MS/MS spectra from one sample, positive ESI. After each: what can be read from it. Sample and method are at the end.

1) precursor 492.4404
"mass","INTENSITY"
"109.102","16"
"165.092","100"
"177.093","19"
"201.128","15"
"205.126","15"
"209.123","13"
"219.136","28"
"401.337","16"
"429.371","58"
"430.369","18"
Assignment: Tentative composition C31H58NO3+. RT = 548 s

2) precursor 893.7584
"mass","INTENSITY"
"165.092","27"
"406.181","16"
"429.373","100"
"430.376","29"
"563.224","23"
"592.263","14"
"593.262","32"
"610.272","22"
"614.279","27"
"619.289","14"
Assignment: Tentative composition C58H101O6+. Much of the strong signal is not assigned to this ion. RT = 549 s

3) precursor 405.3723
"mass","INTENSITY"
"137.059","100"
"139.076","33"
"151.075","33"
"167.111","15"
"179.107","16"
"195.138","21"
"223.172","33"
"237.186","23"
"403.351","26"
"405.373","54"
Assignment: Tentative composition C27H49O2+. Estimated probability 0.61. RT = 552 s.
Peaks:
- 405.373 = C27H49O2+ precursor
- 195.138 = C12H19O2+
- 179.107 = C11H15O2+
- 151.075 = C9H11O2+
- 139.076 = C8H11O2+
- 137.059 = C8H9O2+

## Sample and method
Organism or sample type: Acer (maple)
Mass spectrometer: maXis
Study design: Deconstruction of a lab-maintained Atta texana fungus garden into maple leaves, garden layers (top to bottom) and trash sections to map molecular changes as plant substrate is predigested. Extracts were profiled by LC-MS/MS.
Material: maple leaves
Extract: DCM:MeOH 2:1
Method: maXis Q-TOF, C18, positive ESI
Dataset: 3DAtta texana fungus garden
Tags: Atta texana, Fungus-growing Atta texana
